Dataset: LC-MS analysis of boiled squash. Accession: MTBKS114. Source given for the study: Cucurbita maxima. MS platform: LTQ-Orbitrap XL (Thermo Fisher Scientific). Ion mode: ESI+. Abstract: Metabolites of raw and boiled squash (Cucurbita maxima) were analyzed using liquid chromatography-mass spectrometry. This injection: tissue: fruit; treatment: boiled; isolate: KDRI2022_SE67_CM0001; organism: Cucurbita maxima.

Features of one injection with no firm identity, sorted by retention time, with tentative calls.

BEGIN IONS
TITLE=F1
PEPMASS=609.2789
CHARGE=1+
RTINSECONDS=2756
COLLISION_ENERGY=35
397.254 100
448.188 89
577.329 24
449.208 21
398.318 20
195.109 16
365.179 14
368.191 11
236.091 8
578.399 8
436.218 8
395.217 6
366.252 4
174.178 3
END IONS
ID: Ion formula C33H41N2O9+; adduct and structure open. A better scan would help confirm this.
Assigned peaks: 395.217 C20H31N2O6+; 368.191 C15H30NO9+; 365.179 C16H29O9+; 236.091 C12H14NO4+

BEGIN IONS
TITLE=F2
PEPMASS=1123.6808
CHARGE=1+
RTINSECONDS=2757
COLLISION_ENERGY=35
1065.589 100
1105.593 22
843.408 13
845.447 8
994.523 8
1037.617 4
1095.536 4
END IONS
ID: Tentatively Aureobasidin A, CCC(C)C1NC(=O)C2CCCN2C(=O)C(Cc2ccccc2)N(C)C(=O)C(Cc2ccccc2)NC(=O)C(C(C)C)N(C)C(=O)C(C(C)CC)OC(=O)C(C(C)(C)O)N(C)C(=O)C(CC(C)C)NC(=O)C(C(C)C)N(C)C1=O or a related isomer (C60H92N8O11, [M+Na]+). A better scan would help confirm this.
Assigned peaks: 1065.589 C56H82N8NaO11+; 994.523 C52H73N7NaO11+
Chance of each structure for C60H92N8O11 [M+Na]+: Aureobasidin A, CCC(C)C1NC(=O)C2CCCN2C(=O)C(Cc2ccccc2)N(C)C(=O)C(Cc2ccccc2)NC(=O)C(C(C)C)N(C)C(=O)C(C(C)CC)OC(=O)C(C(C)(C)O)N(C)C(=O)C(CC(C)C)NC(=O)C(C(C)C)N(C)C1=O: 14%; something else: 86%

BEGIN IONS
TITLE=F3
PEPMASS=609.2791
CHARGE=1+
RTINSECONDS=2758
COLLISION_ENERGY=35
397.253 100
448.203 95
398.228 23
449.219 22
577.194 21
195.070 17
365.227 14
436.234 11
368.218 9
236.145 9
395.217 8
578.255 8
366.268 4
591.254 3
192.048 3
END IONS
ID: [M+H]+ of C33H40N2O9; best candidate, uncertain: Reserpine, COC(=O)C1C2CC3c4[nH]c5cc(OC)ccc5c4CCN3CC2CC(OC(=O)c2cc(OC)c(OC)c(OC)c2)C1OC.
Assigned peaks: 436.234 C23H34NO7+; 395.217 C20H31N2O6+; 236.145 C17H18N+
Chance of each structure for C33H40N2O9 [M+H]+: Reserpine, COC(=O)C1C2CC3c4[nH]c5cc(OC)ccc5c4CCN3CC2CC(OC(=O)c2cc(OC)c(OC)c(OC)c2)C1OC: 62%; Methoserpidine, COC(=O)C1C2CC3c4[nH]c5ccc(OC)cc5c4CCN3CC2CC(OC(=O)c2cc(OC)c(OC)c(OC)c2)C1OC: 5%; something else: 33%

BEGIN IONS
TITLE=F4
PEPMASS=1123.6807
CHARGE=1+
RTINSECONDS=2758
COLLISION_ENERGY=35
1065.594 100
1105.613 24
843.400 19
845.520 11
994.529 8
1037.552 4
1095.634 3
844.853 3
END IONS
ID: Tentatively Aureobasidin A, CCC(C)C1NC(=O)C2CCCN2C(=O)C(Cc2ccccc2)N(C)C(=O)C(Cc2ccccc2)NC(=O)C(C(C)C)N(C)C(=O)C(C(C)CC)OC(=O)C(C(C)(C)O)N(C)C(=O)C(CC(C)C)NC(=O)C(C(C)C)N(C)C1=O or a related isomer (C60H92N8O11, [M+Na]+). A better scan would help confirm this.
Assigned peaks: 1065.594 C56H82N8NaO11+; 994.529 C52H73N7NaO11+
Chance of each structure for C60H92N8O11 [M+Na]+: Aureobasidin A, CCC(C)C1NC(=O)C2CCCN2C(=O)C(Cc2ccccc2)N(C)C(=O)C(Cc2ccccc2)NC(=O)C(C(C)C)N(C)C(=O)C(C(C)CC)OC(=O)C(C(C)(C)O)N(C)C(=O)C(CC(C)C)NC(=O)C(C(C)C)N(C)C1=O: 14%; something else: 86%

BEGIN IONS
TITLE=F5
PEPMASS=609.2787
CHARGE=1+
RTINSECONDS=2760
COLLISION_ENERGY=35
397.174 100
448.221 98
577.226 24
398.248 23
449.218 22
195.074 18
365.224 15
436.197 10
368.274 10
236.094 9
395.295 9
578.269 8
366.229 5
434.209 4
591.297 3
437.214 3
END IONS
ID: [M+H]+ of C33H40N2O9; best candidate, uncertain: Reserpine, COC(=O)C1C2CC3c4[nH]c5cc(OC)ccc5c4CCN3CC2CC(OC(=O)c2cc(OC)c(OC)c(OC)c2)C1OC. A better scan would help confirm this.
Assigned peaks: 449.218 C24H33O8+; 436.197 C22H30NO8+; 398.248 C28H32NO+; 397.174 C22H25N2O5+
Chance of each structure for C33H40N2O9 [M+H]+: Reserpine, COC(=O)C1C2CC3c4[nH]c5cc(OC)ccc5c4CCN3CC2CC(OC(=O)c2cc(OC)c(OC)c(OC)c2)C1OC: 55%; Methoserpidine, COC(=O)C1C2CC3c4[nH]c5ccc(OC)cc5c4CCN3CC2CC(OC(=O)c2cc(OC)c(OC)c(OC)c2)C1OC: 19%; something else: 26%

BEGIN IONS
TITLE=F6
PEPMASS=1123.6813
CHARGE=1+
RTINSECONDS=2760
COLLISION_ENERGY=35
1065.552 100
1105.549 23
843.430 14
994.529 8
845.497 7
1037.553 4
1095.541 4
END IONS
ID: Tentative composition C60H92N8NaO11+. A better scan would help confirm this. Much of the strong signal is not assigned to this ion.

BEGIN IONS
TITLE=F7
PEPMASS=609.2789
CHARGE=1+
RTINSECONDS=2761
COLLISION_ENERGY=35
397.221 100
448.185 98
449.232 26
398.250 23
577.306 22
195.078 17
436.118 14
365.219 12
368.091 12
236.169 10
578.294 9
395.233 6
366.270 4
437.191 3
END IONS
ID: [M+H]+ of C33H40N2O9; best candidate, uncertain: Reserpine, COC(=O)C1C2CC3c4[nH]c5cc(OC)ccc5c4CCN3CC2CC(OC(=O)c2cc(OC)c(OC)c(OC)c2)C1OC. A better scan would help confirm this.
Assigned peaks: 195.078 C9H11N2O3+
Chance of each structure for C33H40N2O9 [M+H]+: Reserpine, COC(=O)C1C2CC3c4[nH]c5cc(OC)ccc5c4CCN3CC2CC(OC(=O)c2cc(OC)c(OC)c(OC)c2)C1OC: 58%; Methoserpidine, COC(=O)C1C2CC3c4[nH]c5ccc(OC)cc5c4CCN3CC2CC(OC(=O)c2cc(OC)c(OC)c(OC)c2)C1OC: 4%; something else: 38%

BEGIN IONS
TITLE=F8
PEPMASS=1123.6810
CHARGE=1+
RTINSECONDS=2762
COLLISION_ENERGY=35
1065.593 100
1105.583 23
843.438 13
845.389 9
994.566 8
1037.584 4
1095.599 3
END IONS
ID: Tentatively Aureobasidin A, CCC(C)C1NC(=O)C2CCCN2C(=O)C(Cc2ccccc2)N(C)C(=O)C(Cc2ccccc2)NC(=O)C(C(C)C)N(C)C(=O)C(C(C)CC)OC(=O)C(C(C)(C)O)N(C)C(=O)C(CC(C)C)NC(=O)C(C(C)C)N(C)C1=O or a related isomer (C60H92N8O11, [M+Na]+). A better scan would help confirm this.
Assigned peaks: 1065.593 C56H82N8NaO11+
Chance of each structure for C60H92N8O11 [M+Na]+: Aureobasidin A, CCC(C)C1NC(=O)C2CCCN2C(=O)C(Cc2ccccc2)N(C)C(=O)C(Cc2ccccc2)NC(=O)C(C(C)C)N(C)C(=O)C(C(C)CC)OC(=O)C(C(C)(C)O)N(C)C(=O)C(CC(C)C)NC(=O)C(C(C)C)N(C)C1=O: 14%; something else: 86%

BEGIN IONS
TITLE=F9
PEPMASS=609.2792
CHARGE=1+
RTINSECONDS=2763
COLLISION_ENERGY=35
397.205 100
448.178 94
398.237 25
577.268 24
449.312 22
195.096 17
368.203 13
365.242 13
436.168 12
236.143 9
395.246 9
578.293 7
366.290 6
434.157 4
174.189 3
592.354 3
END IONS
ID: [M+H]+ of C33H40N2O9; best candidate, uncertain: Reserpine, COC(=O)C1C2CC3c4[nH]c5cc(OC)ccc5c4CCN3CC2CC(OC(=O)c2cc(OC)c(OC)c(OC)c2)C1OC.
Assigned peaks: 448.178 C26H26NO6+; 368.203 C26H26NO+; 365.242 C20H33N2O4+; 236.143 C17H18N+
Chance of each structure for C33H40N2O9 [M+H]+: Reserpine, COC(=O)C1C2CC3c4[nH]c5cc(OC)ccc5c4CCN3CC2CC(OC(=O)c2cc(OC)c(OC)c(OC)c2)C1OC: 56%; something else: 44%

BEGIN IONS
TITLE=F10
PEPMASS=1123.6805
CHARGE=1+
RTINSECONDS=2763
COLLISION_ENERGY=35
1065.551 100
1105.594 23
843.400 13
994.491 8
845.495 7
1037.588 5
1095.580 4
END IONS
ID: Tentative composition C60H92N8NaO11+. A better scan would help confirm this. Much of the strong signal is not assigned to this ion.

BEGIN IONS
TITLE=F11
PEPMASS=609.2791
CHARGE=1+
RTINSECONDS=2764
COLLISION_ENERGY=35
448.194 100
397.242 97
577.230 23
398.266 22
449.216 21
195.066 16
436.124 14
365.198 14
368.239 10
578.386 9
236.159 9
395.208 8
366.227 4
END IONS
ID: [M+H]+ of C33H40N2O9; best candidate, uncertain: Reserpine, COC(=O)C1C2CC3c4[nH]c5cc(OC)ccc5c4CCN3CC2CC(OC(=O)c2cc(OC)c(OC)c(OC)c2)C1OC.
Assigned peaks: 368.239 C27H30N+; 195.066 C10H11O4+
Chance of each structure for C33H40N2O9 [M+H]+: Reserpine, COC(=O)C1C2CC3c4[nH]c5cc(OC)ccc5c4CCN3CC2CC(OC(=O)c2cc(OC)c(OC)c(OC)c2)C1OC: 62%; Methoserpidine, COC(=O)C1C2CC3c4[nH]c5ccc(OC)cc5c4CCN3CC2CC(OC(=O)c2cc(OC)c(OC)c(OC)c2)C1OC: 9%; something else: 29%

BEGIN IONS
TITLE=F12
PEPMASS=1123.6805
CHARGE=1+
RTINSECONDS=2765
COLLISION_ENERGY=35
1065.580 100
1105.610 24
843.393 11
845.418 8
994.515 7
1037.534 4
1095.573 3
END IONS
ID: Tentative composition C60H92N8NaO11+. A better scan would help confirm this. Much of the strong signal is not assigned to this ion.

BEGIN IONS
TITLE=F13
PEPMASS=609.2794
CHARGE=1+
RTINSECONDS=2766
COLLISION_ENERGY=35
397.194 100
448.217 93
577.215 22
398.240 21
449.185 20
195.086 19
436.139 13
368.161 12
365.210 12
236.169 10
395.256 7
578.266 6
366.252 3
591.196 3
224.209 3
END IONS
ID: Likely Reserpine, COC(=O)C1C2CC3c4[nH]c5cc(OC)ccc5c4CCN3CC2CC(OC(=O)c2cc(OC)c(OC)c(OC)c2)C1OC or a close isomer (C33H40N2O9, [M+H]+). A better scan would help confirm this.
Assigned peaks: 436.139 C24H22NO7+; 195.086 C7H15O6+
Chance of each structure for C33H40N2O9 [M+H]+: Reserpine, COC(=O)C1C2CC3c4[nH]c5cc(OC)ccc5c4CCN3CC2CC(OC(=O)c2cc(OC)c(OC)c(OC)c2)C1OC: 40%; Methoserpidine, COC(=O)C1C2CC3c4[nH]c5ccc(OC)cc5c4CCN3CC2CC(OC(=O)c2cc(OC)c(OC)c(OC)c2)C1OC: 12%; COc1ccc2c3c([nH]c2c1)C1CC2C(CC(OC(=O)c4cc(OC)c(OC)c(OC)c4)C(OC)C2OC(C)=O)CN1CC3: 3%; something else: 45%

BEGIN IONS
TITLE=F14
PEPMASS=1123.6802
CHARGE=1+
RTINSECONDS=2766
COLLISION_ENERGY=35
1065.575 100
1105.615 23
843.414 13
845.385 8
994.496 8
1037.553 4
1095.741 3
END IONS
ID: Tentative composition C60H92N8NaO11+. A better scan would help confirm this. Much of the strong signal is not assigned to this ion.

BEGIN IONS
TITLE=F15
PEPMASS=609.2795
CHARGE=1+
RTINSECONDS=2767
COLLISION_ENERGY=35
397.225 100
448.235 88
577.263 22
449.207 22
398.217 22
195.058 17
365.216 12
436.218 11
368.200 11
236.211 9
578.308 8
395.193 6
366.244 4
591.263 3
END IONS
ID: [M+H]+ of C33H40N2O9; best candidate, uncertain: Reserpine, COC(=O)C1C2CC3c4[nH]c5cc(OC)ccc5c4CCN3CC2CC(OC(=O)c2cc(OC)c(OC)c(OC)c2)C1OC. A better scan would help confirm this.
Assigned peaks: 448.235 C24H34NO7+; 398.217 C20H32NO7+; 368.200 C26H26NO+; 366.244 C24H32NO2+; 365.216 C17H33O8+
Chance of each structure for C33H40N2O9 [M+H]+: Reserpine, COC(=O)C1C2CC3c4[nH]c5cc(OC)ccc5c4CCN3CC2CC(OC(=O)c2cc(OC)c(OC)c(OC)c2)C1OC: 54%; Methoserpidine, COC(=O)C1C2CC3c4[nH]c5ccc(OC)cc5c4CCN3CC2CC(OC(=O)c2cc(OC)c(OC)c(OC)c2)C1OC: 19%; something else: 27%

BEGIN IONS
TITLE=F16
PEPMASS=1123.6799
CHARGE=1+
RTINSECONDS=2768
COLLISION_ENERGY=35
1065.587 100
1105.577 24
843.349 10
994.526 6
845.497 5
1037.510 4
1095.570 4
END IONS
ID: Tentative composition C60H92N8NaO11+. A better scan would help confirm this. Much of the strong signal is not assigned to this ion.
